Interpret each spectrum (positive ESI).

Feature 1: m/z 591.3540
{"peaks": {"116.077": 0.059, "188.148": 0.302, "189.152": 0.053, "222.132": 0.625, "223.136": 0.134, "229.157": [0.075, "C11H21N2O3+"], "335.215": [1.000, "C22H27N2O+"], "336.218": 0.230, "363.210": [0.411, "C23H27N2O2+"], "364.212": 0.115, "476.292": [0.106, "C29H38N3O3+"], "477.294": 0.043, "503.327": 0.043, "589.365": 0.058, "589.828": 0.314}}
Interpretation: Tentative composition C34H47N4O5+. RT = 6.4 min

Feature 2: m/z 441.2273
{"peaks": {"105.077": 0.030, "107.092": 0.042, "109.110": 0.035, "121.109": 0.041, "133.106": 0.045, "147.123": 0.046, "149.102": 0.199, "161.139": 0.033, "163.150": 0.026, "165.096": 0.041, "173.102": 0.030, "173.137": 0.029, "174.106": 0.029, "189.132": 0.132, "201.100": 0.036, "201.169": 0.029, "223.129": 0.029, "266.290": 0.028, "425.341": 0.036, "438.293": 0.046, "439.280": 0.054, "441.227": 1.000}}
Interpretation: The ion is C24H34NaO6+. This scan alone may not settle the call. RT = 7.0 min

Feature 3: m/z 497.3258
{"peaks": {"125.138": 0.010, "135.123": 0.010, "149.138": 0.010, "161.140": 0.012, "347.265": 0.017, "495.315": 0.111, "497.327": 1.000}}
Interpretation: Tentative composition C29H46NaO5+. This scan alone may not settle the call. RT = 6.9 min

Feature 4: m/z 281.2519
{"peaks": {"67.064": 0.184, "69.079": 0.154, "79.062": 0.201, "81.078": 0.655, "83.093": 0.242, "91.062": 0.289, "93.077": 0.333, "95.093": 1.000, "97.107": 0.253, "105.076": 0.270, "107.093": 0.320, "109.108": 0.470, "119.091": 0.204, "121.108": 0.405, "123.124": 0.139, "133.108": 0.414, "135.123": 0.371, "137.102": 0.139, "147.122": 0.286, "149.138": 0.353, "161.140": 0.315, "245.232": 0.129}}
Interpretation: The ion is C18H33O2+. Much of the strong signal is not assigned to this ion. RT = 6.7 min

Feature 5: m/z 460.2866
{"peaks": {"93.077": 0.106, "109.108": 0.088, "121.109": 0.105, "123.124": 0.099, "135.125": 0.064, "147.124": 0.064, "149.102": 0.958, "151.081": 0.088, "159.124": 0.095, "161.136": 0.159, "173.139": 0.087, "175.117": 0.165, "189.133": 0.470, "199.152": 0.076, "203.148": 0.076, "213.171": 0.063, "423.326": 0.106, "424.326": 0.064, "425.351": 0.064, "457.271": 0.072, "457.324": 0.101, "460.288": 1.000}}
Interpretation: Small ions: 159.124 C6H15N4O+, 147.124 C5H15N4O+. RT = 6.6 min

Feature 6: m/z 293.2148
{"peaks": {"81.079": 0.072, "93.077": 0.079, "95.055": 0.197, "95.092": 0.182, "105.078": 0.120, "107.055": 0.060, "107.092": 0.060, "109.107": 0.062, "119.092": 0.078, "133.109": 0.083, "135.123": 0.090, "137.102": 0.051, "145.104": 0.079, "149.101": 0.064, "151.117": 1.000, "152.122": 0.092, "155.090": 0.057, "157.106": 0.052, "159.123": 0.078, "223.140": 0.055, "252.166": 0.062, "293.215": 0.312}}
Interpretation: Tentative composition C18H29O3+. This scan alone may not settle the call. Much of the strong signal is not assigned to this ion. RT = 6.4 min

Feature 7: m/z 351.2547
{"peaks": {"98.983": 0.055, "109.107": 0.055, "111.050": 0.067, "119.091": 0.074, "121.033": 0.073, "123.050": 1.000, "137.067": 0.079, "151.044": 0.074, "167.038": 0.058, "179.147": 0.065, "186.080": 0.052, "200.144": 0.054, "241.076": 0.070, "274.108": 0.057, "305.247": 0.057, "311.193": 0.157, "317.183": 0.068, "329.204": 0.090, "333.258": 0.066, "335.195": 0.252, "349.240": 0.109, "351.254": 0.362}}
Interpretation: Tentative composition C19H36NaO4+. This ion alone may not settle the call. Much of the strong signal is not assigned to this ion. RT = 6.7 min

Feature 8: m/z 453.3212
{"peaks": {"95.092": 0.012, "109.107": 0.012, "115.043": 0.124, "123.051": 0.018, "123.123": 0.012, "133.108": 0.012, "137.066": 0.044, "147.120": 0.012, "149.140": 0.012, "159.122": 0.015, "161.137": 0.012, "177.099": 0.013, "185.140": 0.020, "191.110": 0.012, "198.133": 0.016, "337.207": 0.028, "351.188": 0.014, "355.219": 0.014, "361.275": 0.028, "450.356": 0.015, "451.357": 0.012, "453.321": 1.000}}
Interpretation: Tentative composition C24H46NaO6+. This scan alone may not settle the call. RT = 6.9 min

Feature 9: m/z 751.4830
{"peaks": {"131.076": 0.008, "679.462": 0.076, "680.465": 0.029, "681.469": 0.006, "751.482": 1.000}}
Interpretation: Tentative composition C36H72NaO14+. This ion alone may not settle the call. RT = 6.3 min

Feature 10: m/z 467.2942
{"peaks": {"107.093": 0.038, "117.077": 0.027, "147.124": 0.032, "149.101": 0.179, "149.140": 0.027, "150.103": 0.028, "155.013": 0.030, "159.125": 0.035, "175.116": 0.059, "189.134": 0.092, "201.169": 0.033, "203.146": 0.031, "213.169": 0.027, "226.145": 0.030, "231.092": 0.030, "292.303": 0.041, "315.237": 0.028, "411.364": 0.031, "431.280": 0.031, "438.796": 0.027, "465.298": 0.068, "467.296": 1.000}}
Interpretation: Small ions: 149.140 C5H17N4O+, 147.124 C5H15N4O+. RT = 7.0 min

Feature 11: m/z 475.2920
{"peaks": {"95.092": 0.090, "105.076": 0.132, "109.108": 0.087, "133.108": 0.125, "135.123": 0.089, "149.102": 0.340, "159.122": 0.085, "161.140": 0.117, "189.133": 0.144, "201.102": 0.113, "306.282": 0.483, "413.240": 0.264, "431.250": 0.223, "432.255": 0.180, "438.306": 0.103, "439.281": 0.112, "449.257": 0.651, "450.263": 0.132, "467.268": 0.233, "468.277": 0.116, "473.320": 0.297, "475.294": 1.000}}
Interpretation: Small ions: 161.140 C6H17N4O+. RT = 6.4 min

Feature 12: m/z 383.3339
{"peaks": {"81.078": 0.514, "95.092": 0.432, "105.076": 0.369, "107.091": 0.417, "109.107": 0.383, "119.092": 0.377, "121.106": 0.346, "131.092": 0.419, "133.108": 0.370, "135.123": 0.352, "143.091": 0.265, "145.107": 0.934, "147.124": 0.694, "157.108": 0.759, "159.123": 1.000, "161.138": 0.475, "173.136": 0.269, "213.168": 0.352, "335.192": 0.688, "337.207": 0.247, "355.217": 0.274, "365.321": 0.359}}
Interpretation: The ion is C27H43O+. Much of the strong signal is not assigned to this ion. RT = 6.7 min

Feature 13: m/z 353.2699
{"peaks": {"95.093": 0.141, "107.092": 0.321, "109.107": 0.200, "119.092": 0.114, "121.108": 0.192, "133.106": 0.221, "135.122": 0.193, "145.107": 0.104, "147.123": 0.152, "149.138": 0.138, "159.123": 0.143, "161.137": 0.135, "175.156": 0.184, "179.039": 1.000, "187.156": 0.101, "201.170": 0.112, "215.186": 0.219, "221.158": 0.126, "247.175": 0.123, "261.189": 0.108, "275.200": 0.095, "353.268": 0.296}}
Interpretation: Tentative composition C21H37O4+. This scan alone may not settle the call. Much of the strong signal is not assigned to this ion. RT = 6.4 min

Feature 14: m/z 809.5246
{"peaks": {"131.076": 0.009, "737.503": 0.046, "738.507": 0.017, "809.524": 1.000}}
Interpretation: Tentative composition C39H78NaO15+. This ion alone may not settle the call. RT = 6.6 min

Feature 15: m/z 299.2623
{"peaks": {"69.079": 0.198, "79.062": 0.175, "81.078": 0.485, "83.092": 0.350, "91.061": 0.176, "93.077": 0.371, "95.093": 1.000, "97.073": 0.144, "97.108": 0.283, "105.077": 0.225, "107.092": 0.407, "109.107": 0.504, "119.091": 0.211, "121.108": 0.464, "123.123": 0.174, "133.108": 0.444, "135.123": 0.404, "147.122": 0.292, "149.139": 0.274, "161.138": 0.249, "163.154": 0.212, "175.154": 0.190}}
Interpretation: The ion is C18H35O3+. This ion alone may not settle the call. Much of the strong signal is not assigned to this ion. RT = 6.8 min

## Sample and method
Species: Mus musculus
MS platform: impact
Sample: material: feces; infection phase: post; time: day 10 post-infection; method: LC-MS C18 positive ESI, maXis Impact; treatment: uninfected control; health: healthy; latitude and longitude as deposited: 32.84 N, 117.26 W; extract: 50% methanol
Tags: Chagas, fecal, Trypanosoma cruzi
Accession: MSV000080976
